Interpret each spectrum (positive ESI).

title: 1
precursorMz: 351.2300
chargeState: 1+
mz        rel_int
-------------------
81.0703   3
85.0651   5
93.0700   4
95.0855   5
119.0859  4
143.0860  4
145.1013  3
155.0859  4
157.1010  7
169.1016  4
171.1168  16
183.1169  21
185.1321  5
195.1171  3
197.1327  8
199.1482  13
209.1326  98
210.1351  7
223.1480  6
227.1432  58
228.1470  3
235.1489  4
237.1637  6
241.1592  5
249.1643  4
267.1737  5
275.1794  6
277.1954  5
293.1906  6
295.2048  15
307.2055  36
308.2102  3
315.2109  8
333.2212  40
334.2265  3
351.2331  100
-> Best ion formula, uncertain: C24H31O2+. Estimated probability 0.73. Elutes at 4.4 min.
Chance of each structure for C24H34O4 [M+H-2H2O]+: 12alpha-hydroxy-3-oxochola-4,6-dien-24-oate, CC(CCC(=O)O)C1CCC2C3C=CC4=CC(=O)CCC4(C)C3CC(O)C12C, p=0.14; none of these, p=0.86
Peak formulas, by exact mass: 351.2331 C24H31O2+ precursor; 333.2212 C24H29O+ (loss of H2O); 315.2109 C24H27+ (loss of 2 H2O); 307.2055 C22H27O+ (loss of C2H4O); 295.2048 C21H27O+ (loss of C3H4O); 293.1906 C21H25O+ (loss of C3H6O); 277.1954 C21H25+ (loss of C3H6O2); 275.1794 C21H23+ (loss of C3H8O2); 267.1737 C19H23O+ (loss of C5H8O); 241.1592 C17H21O+; 237.1637 C18H21+; 227.1432 C16H19O+; 223.1480 C17H19+; 209.1326 C16H17+; 199.1482 C15H19+; 197.1327 C15H17+; 185.1321 C14H17+; 183.1169 C14H15+; 171.1168 C13H15+; 157.1010 C12H13+; 143.0860 C11H11+; 95.0855 C7H11+; 93.0700 C7H9+; 85.0651 C5H9O+

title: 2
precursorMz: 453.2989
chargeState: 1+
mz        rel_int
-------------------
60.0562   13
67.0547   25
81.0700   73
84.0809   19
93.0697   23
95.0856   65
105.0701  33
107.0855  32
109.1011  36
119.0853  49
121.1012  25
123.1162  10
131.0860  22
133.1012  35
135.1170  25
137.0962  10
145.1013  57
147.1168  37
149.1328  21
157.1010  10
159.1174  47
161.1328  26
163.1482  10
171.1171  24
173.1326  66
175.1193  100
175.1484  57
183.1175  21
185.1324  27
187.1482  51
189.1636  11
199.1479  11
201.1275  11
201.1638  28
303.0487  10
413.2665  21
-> By mass alone: 173.1326 C13H17+, 171.1171 C13H15+, 163.1482 C12H19+, 161.1328 C12H17+, 159.1174 C12H15+, 157.1010 C12H13+, 149.1328 C11H17+, 147.1168 C11H15+, 145.1013 C11H13+, 137.0962 C9H13O+, 135.1170 C10H15+, 133.1012 C10H13+, 131.0860 C10H11+, 123.1162 C9H15+, 121.1012 C9H13+, 119.0853 C9H11+, 109.1011 C8H13+, 107.0855 C8H11+, 105.0701 C8H9+, 95.0856 C7H11+, 93.0697 C7H9+, 84.0809 C5H10N+, 81.0700 C6H9+, 67.0547 C5H7+. Commonly read as 84.0809 (lysine or pipecolate immonium), though other structures fit. Elutes at 4.4 min.

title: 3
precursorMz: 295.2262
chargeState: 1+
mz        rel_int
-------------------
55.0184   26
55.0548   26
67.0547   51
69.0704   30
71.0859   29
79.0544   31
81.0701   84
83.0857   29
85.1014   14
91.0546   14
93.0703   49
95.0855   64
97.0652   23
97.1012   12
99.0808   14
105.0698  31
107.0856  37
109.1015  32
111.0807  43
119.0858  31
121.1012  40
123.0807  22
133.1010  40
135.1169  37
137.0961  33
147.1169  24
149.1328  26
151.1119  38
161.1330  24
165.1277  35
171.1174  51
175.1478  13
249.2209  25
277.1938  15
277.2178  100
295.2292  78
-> Neutral losses: CH2O2 to 249.2209. By mass alone: 165.1277 C11H17O+, 161.1330 C12H17+, 151.1119 C10H15O+, 149.1328 C11H17+, 147.1169 C11H15+, 137.0961 C9H13O+, 135.1169 C10H15+, 133.1010 C10H13+, 123.0807 C8H11O+, 121.1012 C9H13+, 119.0858 C9H11+, 111.0807 C7H11O+, 109.1015 C8H13+, 107.0856 C8H11+, 105.0698 C8H9+, 99.0808 C6H11O+, 97.1012 C7H13+, 97.0652 C6H9O+, 95.0855 C7H11+, 93.0703 C7H9+, 91.0546 C7H7+, 85.1014 C6H13+, 83.0857 C6H11+, 81.0701 C6H9+, 79.0544 C6H7+, 71.0859 C5H11+, 69.0704 C5H9+, 67.0547 C5H7+, 55.0548 C4H7+, 55.0184 C3H3O+. Elutes at 4.4 min.

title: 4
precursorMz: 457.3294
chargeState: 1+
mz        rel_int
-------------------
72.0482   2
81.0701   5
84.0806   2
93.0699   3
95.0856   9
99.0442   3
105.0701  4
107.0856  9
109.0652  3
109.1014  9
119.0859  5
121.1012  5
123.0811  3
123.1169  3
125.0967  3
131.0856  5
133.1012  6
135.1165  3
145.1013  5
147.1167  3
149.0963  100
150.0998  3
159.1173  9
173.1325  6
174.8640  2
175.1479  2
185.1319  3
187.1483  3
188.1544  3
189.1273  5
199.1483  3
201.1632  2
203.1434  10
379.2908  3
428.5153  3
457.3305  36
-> The ion is C29H45O4+. This scan alone may not settle the call. Estimated probability 0.90. Elutes at 4.4 min.
Chance of each structure for C29H44O4 [M+H]+: 30-Norhederagenin, C=C1CCC2(C(=O)O)CCC3(C)C(=CCC4C5(C)CCC(O)C(C)(CO)C5CCC43C)C2C1, p=0.11; CC1=C2C3=CCC4C5(C)CC(O)C(O)C(C)C5CCC4(C)C3(C)CCC2(C(=O)O)CCC1C, p=0.04; none of these, p=0.85
Peak formulas, by exact mass: 457.3305 C29H45O4+ precursor; 203.1434 C14H19O+; 189.1273 C13H17O+; 173.1325 C13H17+; 159.1173 C12H15+; 149.0963 C10H13O+; 145.1013 C11H13+; 133.1012 C10H13+; 131.0856 C10H11+; 121.1012 C9H13+; 119.0859 C9H11+; 109.1014 C8H13+; 107.0856 C8H11+; 95.0856 C7H11+; 81.0701 C6H9+

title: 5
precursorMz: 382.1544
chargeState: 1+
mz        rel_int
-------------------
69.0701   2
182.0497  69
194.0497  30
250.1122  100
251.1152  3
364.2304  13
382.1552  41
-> Likely CSc1nc(NCC=C(C)C)c2ncn(C3OC(CO)C(O)C3O)c2n1 (C16H23N5O4S, [M+H]+). Likely class: Purine nucleosides. Estimated probability 0.74. Elutes at 4.3 min.
Chance of each structure for C16H23N5O4S [M+H]+: CSc1nc(NCC=C(C)C)c2ncn(C3OC(CO)C(O)C3O)c2n1, p=0.74; none of these, p=0.26
Peak formulas, by exact mass: 382.1552 C16H24N5O4S+ precursor; 250.1122 C11H16N5S+; 194.0497 C7H8N5S+; 182.0497 C6H8N5S+

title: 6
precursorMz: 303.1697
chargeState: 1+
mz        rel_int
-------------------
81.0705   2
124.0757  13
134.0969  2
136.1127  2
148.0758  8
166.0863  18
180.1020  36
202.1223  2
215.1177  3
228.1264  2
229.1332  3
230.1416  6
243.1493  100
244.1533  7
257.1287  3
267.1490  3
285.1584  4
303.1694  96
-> [M+H]+ of C17H22N2O3; a weak lead is CCC1=C(C)C(=O)NC1=Cc1[nH]c(C)c(CCC(=O)O)c1C or something close to it. Likely class: Tetrapyrroles and derivatives. Estimated probability 0.52. Elutes at 4.5 min.
Chance of each structure for C17H22N2O3 [M+H]+: CCC1=C(C)C(=O)NC1=Cc1[nH]c(C)c(CCC(=O)O)c1C, p=0.29; CCC1=C(CC)C(=Cc2[nH]cc(CCC(=O)O)c2C)NC1=O, p=0.05; CCC1=C(C)C(=O)NC1=Cc1cc(C)c(CCCC(=O)O)[nH]1, p=0.04; none of these, p=0.62
Peak formulas, by exact mass: 303.1694 C17H23N2O3+ precursor; 243.1493 C15H19N2O+ (loss of C2H4O2); 180.1020 C10H14NO2+; 166.0863 C9H12NO2+; 148.0758 C9H10NO+; 124.0757 C7H10NO+

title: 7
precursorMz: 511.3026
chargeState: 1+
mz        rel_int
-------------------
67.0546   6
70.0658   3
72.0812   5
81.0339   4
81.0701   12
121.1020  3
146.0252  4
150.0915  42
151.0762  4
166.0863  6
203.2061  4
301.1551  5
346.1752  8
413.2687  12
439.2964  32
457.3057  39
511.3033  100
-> The ion is C29H44NaO6+. Another ion of the same compound would help confirm this. Elutes at 4.5 min.

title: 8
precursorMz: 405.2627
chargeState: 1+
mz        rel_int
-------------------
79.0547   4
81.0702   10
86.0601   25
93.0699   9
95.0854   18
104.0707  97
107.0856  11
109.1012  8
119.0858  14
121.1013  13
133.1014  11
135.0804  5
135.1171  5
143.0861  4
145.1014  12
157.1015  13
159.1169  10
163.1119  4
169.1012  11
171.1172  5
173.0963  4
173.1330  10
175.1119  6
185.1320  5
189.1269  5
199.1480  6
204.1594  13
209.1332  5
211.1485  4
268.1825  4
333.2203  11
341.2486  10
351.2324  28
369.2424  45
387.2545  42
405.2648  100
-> Best ion formula, uncertain: C24H37O5+. Another ion of the same compound would help confirm this. Estimated probability 0.86. Elutes at 4.4 min.
Peak formulas, by exact mass: 405.2648 C24H37O5+ precursor; 387.2545 C24H35O4+ (loss of H2O); 369.2424 C24H33O3+ (loss of 2 H2O); 351.2324 C24H31O2+ (loss of 3 H2O); 341.2486 C23H33O2+ (loss of CH2O2 + H2O); 333.2203 C24H29O+ (loss of H8O4); 211.1485 C16H19+; 209.1332 C16H17+; 199.1480 C15H19+; 189.1269 C13H17O+; 185.1320 C14H17+; 175.1119 C12H15O+; 173.1330 C13H17+; 173.0963 C12H13O+; 171.1172 C13H15+; 169.1012 C13H13+; 163.1119 C11H15O+; 159.1169 C12H15+; 157.1015 C12H13+; 145.1014 C11H13+; 143.0861 C11H11+; 135.1171 C10H15+; 135.0804 C9H11O+; 133.1014 C10H13+; 121.1013 C9H13+; 119.0858 C9H11+; 109.1012 C8H13+; 107.0856 C8H11+; 95.0854 C7H11+; 93.0699 C7H9+; 81.0702 C6H9+; 79.0547 C6H7+

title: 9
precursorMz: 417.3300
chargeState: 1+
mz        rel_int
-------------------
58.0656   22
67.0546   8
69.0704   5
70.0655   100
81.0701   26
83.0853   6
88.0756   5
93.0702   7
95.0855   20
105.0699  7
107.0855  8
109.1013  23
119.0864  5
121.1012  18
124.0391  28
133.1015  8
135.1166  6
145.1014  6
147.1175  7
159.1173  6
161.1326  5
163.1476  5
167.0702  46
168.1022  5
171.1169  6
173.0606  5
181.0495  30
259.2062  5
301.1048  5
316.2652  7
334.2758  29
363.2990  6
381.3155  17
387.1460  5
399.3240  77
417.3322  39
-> By mass alone: 171.1169 C13H15+, 161.1326 C12H17+, 159.1173 C12H15+, 147.1175 C11H15+, 145.1014 C11H13+, 135.1166 C10H15+, 133.1015 C10H13+, 121.1012 C9H13+, 109.1013 C8H13+, 107.0855 C8H11+, 105.0699 C8H9+, 95.0855 C7H11+, 93.0702 C7H9+, 83.0853 C6H11+, 81.0701 C6H9+, 70.0655 C4H8N+, 67.0546 C5H7+, 58.0656 C3H8N+. Commonly read as 70.0655 (proline immonium), though other structures fit. Elutes at 4.3 min.

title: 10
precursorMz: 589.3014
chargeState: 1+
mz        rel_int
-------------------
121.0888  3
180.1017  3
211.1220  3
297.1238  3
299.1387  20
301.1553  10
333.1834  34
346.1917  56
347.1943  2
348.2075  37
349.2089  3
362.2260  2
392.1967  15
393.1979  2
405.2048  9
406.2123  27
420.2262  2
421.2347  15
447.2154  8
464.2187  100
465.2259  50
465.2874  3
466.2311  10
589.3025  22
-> Likely formula C33H40N4O6 ([M+H]+, ion C33H41N4O6+). Likely class: Tetrapyrroles and derivatives. Estimated probability 0.84. Elutes at 4.3 min.
Chance of each structure for C33H40N4O6 [M+H]+: CC=C1C(=CC2=NC(=Cc3[nH]c(CC4NC(=O)C(CC)=C4C)c(C)c3CCC(=O)O)C(CCC(=O)O)=C2C)NC(=O)C1C (in silico), p=0.10; none of these, p=0.90
Peak formulas, by exact mass: 589.3025 C33H41N4O6+ precursor; 464.2187 C26H30N3O5+; 421.2347 C22H33N2O6+; 406.2123 C24H28N3O3+; 392.1967 C23H26N3O3+; 348.2075 C22H26N3O+; 346.1917 C22H24N3O+; 333.1834 C21H23N3O+•; 301.1553 C17H21N2O3+; 299.1387 C17H19N2O3+

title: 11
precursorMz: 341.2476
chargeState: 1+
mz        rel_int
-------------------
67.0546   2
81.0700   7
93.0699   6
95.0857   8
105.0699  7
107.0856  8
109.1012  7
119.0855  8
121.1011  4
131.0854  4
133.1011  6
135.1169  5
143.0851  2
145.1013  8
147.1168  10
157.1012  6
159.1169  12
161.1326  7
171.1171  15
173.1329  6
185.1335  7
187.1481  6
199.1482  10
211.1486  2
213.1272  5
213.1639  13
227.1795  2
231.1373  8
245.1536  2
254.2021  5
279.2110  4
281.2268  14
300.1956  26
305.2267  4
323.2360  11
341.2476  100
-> Likely formula C23H36O4 ([M+H-2H2O]+, ion C23H33O2+). Likely class: Steroids and steroid derivatives. Estimated probability 0.84. Elutes at 4.6 min.
Chance of each structure for C23H36O4 [M+H-2H2O]+: CC(CC(=O)O)C1CCC2C3C=CC4CC(O)CCC4(C)C3CC(O)C12C, p=0.08; CC(CC(=O)O)C1C=CC2C3C(O)CC4CC(O)CCC4(C)C3CCC12C (in silico), p=0.03; none of these, p=0.89
Peak formulas, by exact mass: 341.2476 C23H33O2+ precursor; 323.2360 C23H31O+ (loss of H2O); 305.2267 C23H29+ (loss of 2 H2O); 281.2268 C21H29+ (loss of C2H4O2); 279.2110 C21H27+ (loss of C2H6O2); 254.2021 C19H26+•; 245.1536 C16H21O2+ (loss of C7H12); 231.1373 C15H19O2+; 227.1795 C17H23+; 213.1639 C16H21+; 213.1272 C15H17O+; 211.1486 C16H19+; 199.1482 C15H19+; 187.1481 C14H19+; 185.1335 C14H17+; 173.1329 C13H17+; 171.1171 C13H15+; 161.1326 C12H17+; 159.1169 C12H15+; 157.1012 C12H13+; 147.1168 C11H15+; 145.1013 C11H13+; 143.0851 C11H11+; 135.1169 C10H15+; 133.1011 C10H13+; 131.0854 C10H11+; 121.1011 C9H13+; 119.0855 C9H11+; 109.1012 C8H13+; 107.0856 C8H11+; 105.0699 C8H9+; 95.0857 C7H11+; 93.0699 C7H9+; 81.0700 C6H9+; 67.0546 C5H7+

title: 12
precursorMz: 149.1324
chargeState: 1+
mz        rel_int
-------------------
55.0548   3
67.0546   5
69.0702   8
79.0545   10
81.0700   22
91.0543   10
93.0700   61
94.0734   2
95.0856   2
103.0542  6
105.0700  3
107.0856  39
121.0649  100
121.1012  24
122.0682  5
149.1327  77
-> The ion is C11H17+. Estimated probability 1.00. Elutes at 4.4 min.
Peak formulas, by exact mass: 149.1327 C11H17+ precursor; 121.1012 C9H13+ (loss of C2H4); 107.0856 C8H11+ (loss of C3H6); 93.0700 C7H9+ (loss of C4H8); 91.0543 C7H7+ (loss of C4H10); 81.0700 C6H9+ (loss of C5H8); 79.0545 C6H7+ (loss of C5H10); 69.0702 C5H9+ (loss of C6H8); 67.0546 C5H7+ (loss of C6H10)

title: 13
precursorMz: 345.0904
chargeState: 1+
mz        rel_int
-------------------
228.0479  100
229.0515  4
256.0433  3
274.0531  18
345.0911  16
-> Ranked ion formulas (unconfirmed): C17H17N2O4S+ (score 0.68, explains 90%); C11H18N2NaO9+ (score 0.31, explains 80%). Top candidate: [M+H]+ of C17H16N2O4S. Under C17H17N2O4S+: assigned ions: 274.0531 C14H12NO3S+, 228.0479 C13H10NOS+. Elutes at 4.4 min.

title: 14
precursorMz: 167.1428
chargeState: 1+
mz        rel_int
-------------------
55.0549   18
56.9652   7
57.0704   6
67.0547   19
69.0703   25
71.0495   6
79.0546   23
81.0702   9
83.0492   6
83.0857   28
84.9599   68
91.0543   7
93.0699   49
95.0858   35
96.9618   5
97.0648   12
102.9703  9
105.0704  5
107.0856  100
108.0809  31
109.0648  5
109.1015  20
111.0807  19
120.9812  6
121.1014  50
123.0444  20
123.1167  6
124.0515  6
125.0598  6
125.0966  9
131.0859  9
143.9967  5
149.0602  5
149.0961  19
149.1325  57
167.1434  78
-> Likely formula C11H18O ([M+H]+, ion C11H19O+). Estimated probability 0.71. Elutes at 4.4 min.
Peak formulas, by exact mass: 167.1434 C11H19O+ precursor; 149.1325 C11H17+ (loss of H2O); 125.0966 C8H13O+ (loss of C3H6); 123.1167 C9H15+ (loss of C2H4O); 121.1014 C9H13+ (loss of C2H6O); 111.0807 C7H11O+ (loss of C4H8); 109.1015 C8H13+ (loss of C3H6O); 109.0648 C7H9O+ (loss of C4H10); 107.0856 C8H11+ (loss of C3H8O); 105.0704 C8H9+ (loss of C3H10O); 97.0648 C6H9O+ (loss of C5H10); 95.0858 C7H11+ (loss of C4H8O); 93.0699 C7H9+ (loss of C4H10O); 91.0543 C7H7+ (loss of C4H12O); 83.0857 C6H11+ (loss of C5H8O); 83.0492 C5H7O+ (loss of C6H12); 81.0702 C6H9+ (loss of C5H10O); 79.0546 C6H7+ (loss of C5H12O); 71.0495 C4H7O+ (loss of C7H12); 69.0703 C5H9+ (loss of C6H10O); 67.0547 C5H7+; 57.0704 C4H9+; 55.0549 C4H7+

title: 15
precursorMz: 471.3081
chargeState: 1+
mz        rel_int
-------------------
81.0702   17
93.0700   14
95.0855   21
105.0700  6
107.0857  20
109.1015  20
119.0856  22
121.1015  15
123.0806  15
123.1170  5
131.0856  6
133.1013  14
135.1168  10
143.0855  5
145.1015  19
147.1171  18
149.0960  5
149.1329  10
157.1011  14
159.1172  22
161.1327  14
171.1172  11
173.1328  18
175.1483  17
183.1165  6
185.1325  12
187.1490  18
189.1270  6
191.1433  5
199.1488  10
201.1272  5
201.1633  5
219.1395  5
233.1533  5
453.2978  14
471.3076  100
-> Ranked ion formulas (unconfirmed): C24H43N2O7+ (score 0.14, explains 100%). Neutral losses: H2O to 453.2978. By mass alone: 173.1328 C13H17+, 171.1172 C13H15+, 161.1327 C12H17+, 159.1172 C12H15+, 157.1011 C12H13+, 149.1329 C11H17+, 147.1171 C11H15+, 145.1015 C11H13+, 143.0855 C11H11+, 135.1168 C10H15+, 133.1013 C10H13+, 131.0856 C10H11+, 123.1170 C9H15+, 123.0806 C8H11O+, 121.1015 C9H13+, 119.0856 C9H11+, 109.1015 C8H13+, 107.0857 C8H11+, 105.0700 C8H9+, 95.0855 C7H11+, 93.0700 C7H9+, 81.0702 C6H9+. Elutes at 4.4 min.

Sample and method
Source: Mus musculus
Acquired on: Q Exactive
Preparation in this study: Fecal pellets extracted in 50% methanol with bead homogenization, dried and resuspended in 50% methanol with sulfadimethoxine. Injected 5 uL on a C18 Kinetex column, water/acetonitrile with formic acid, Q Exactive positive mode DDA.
Material: feces
Time: day -1
Latitude and longitude as deposited: 40.10 N, 107.25 W
Social defeat: SD
Method: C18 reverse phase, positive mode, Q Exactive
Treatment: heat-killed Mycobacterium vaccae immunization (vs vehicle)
Strain: C57BL/6N
Setting: normal light:dark cycle
Title: ONR Primary - Stool
